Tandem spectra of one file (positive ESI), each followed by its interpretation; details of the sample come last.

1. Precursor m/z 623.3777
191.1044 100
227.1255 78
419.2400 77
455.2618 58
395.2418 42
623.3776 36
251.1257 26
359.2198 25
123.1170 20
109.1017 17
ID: By mass alone: 123.1170 C9H15+, 109.1017 C8H13+. No confident formula. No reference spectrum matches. Retention 406 s.

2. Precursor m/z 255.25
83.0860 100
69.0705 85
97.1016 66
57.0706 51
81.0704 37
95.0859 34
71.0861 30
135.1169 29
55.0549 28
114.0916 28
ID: By mass alone: 55.0549 C4H7+. No confident formula. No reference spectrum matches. Retention 391 s.

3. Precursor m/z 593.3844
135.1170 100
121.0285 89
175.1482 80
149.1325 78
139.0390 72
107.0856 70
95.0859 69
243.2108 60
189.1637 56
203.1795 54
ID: By mass alone: 149.1325 C11H17+, 139.0390 C7H7O3+, 135.1170 C10H15+. No confident formula. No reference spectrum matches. Retention 377 s.

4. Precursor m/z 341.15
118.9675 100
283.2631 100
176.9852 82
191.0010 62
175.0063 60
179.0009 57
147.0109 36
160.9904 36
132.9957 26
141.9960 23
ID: No confident formula. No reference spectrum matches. Retention 374 s.

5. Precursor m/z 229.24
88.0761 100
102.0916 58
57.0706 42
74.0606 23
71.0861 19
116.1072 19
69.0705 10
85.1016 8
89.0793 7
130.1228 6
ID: No confident formula. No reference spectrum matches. Retention 378 s.

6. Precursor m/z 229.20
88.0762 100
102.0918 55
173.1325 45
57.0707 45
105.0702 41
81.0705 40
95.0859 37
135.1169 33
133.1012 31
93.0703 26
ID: By mass alone: 57.0707 C4H9+. No confident formula. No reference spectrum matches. Retention 380 s.

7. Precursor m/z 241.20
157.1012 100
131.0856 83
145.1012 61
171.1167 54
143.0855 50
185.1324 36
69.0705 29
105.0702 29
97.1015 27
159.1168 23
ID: By mass alone: 97.1015 C7H13+, 69.0705 C5H9+. No confident formula. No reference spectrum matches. Retention 381 s.

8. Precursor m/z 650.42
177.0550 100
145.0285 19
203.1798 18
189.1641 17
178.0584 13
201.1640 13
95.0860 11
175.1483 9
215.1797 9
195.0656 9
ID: By mass alone: 95.0860 C7H11+. No confident formula. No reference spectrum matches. Retention 399 s.

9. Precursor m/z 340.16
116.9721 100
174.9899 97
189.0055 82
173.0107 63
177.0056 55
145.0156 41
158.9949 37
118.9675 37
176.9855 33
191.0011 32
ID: No confident formula. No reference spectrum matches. Retention 374 s.

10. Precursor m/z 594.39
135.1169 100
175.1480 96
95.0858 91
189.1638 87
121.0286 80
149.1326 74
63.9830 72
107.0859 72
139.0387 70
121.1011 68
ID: Best ion formula, uncertain: C37H53O6+. What was isolated is the M+1 isotope of that ion. Retention 378 s.

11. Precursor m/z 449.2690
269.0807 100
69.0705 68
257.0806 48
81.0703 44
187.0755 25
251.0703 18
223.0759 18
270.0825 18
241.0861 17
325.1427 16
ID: By mass alone: 81.0703 C6H9+, 69.0705 C5H9+. No confident formula. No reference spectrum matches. Retention 367 s.

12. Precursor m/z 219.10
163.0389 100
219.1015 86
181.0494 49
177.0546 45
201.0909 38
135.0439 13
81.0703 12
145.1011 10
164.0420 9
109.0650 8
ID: By mass alone: 145.1011 C11H13+, 109.0650 C7H9O+, 81.0703 C6H9+. No confident formula. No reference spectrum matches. Retention 373 s.

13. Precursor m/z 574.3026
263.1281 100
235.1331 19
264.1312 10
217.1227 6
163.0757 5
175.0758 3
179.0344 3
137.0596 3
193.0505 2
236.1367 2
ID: No confident formula. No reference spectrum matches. Retention 398 s.

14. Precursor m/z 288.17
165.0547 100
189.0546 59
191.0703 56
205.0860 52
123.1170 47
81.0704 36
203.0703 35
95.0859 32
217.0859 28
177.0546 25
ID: By mass alone: 123.1170 C9H15+, 95.0859 C7H11+, 81.0704 C6H9+. No confident formula. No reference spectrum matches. Retention 370 s.

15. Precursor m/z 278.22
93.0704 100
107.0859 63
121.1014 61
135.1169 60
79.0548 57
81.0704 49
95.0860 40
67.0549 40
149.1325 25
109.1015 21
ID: Tentatively the lipid FA 18:3;O (C18H30O3, [M+H-H2O]+). What was isolated is the M+1 isotope of that ion. Retention 406 s.

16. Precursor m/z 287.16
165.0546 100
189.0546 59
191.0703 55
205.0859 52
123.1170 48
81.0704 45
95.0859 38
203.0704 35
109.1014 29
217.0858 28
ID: By mass alone: 123.1170 C9H15+, 95.0859 C7H11+, 81.0704 C6H9+. No confident formula. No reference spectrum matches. Retention 369 s.

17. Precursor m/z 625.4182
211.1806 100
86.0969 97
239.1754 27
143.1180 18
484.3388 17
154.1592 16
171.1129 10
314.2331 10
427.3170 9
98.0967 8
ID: By mass alone: 154.1592 C10H20N+, 143.1180 C7H15N2O+, 86.0969 C5H12N+. Possible markers: 86.0969 (leucine or isoleucine immonium). No confident formula. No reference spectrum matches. Retention 403 s.

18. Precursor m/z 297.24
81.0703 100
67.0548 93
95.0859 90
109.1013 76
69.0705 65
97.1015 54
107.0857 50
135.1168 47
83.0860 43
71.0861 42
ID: By mass alone: 95.0859 C7H11+, 81.0703 C6H9+, 67.0548 C5H7+. No confident formula. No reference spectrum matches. Retention 373 s.

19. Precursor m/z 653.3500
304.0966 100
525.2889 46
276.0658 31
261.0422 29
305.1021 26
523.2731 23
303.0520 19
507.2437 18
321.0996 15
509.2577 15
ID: No confident formula. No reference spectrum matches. Retention 404 s.

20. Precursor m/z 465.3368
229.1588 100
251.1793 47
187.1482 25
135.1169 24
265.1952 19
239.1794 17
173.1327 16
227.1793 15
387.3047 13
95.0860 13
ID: By mass alone: 173.1327 C13H17+, 135.1169 C10H15+, 95.0860 C7H11+. No confident formula. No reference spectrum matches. Retention 387 s.

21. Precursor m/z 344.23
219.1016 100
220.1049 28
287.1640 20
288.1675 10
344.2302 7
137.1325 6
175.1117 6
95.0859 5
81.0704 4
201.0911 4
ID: The ion is C22H31O3+. What was isolated is the M+1 isotope of that ion. Retention 370 s.

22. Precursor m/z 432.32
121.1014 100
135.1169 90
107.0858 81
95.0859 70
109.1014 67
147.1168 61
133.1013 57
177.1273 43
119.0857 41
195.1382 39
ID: Best ion formula, uncertain: C27H43O4+. What was isolated is the M+1 isotope of that ion. Retention 381 s.

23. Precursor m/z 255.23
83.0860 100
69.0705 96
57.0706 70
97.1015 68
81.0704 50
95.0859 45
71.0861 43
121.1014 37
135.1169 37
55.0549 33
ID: By mass alone: 55.0549 C4H7+. No confident formula. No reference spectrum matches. Retention 394 s.

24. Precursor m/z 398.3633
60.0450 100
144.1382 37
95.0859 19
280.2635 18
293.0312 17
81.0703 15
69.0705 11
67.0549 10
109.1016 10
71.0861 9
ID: By mass alone: 95.0859 C7H11+, 81.0703 C6H9+, 60.0450 C2H6NO+. No confident formula. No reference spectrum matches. Retention 374 s.

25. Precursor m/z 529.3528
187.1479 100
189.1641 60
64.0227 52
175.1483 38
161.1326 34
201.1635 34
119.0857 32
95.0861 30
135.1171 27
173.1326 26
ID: By mass alone: 161.1326 C12H17+, 119.0857 C9H11+, 95.0861 C7H11+. No confident formula. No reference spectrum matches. Retention 388 s.

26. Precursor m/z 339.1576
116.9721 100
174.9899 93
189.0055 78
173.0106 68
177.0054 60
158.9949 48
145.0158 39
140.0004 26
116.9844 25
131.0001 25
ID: No confident formula. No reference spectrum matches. Retention 373 s.

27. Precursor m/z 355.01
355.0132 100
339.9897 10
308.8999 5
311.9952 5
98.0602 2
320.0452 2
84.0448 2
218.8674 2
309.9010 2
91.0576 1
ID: By mass alone: 98.0602 C5H8NO+, 84.0448 C4H6NO+. Possible markers: 84.0448 (glutamate or glutamine fragment). No confident formula. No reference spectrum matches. Retention 384 s.

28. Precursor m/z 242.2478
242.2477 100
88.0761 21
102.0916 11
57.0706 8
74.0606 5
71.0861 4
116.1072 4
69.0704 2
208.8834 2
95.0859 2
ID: By mass alone: 102.0916 C5H12NO+, 88.0761 C4H10NO+, 57.0706 C4H9+. No confident formula. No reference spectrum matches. Retention 404 s.

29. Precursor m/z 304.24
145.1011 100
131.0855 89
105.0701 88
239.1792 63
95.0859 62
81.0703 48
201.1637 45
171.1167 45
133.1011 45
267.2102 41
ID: By mass alone: 145.1011 C11H13+, 131.0855 C10H11+, 105.0701 C8H9+. No confident formula. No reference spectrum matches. Retention 366 s.

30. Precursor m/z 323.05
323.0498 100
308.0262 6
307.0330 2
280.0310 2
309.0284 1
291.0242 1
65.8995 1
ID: No confident formula. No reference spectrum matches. Retention 372 s.

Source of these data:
Organism: Euphorbiaceae
Instrument: Q-Exactive Plus
Preparation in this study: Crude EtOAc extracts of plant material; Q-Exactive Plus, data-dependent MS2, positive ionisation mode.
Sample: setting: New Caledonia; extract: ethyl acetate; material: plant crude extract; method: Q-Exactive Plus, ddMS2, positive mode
Project: New Caledonian Euphorbiaceae part1
Repository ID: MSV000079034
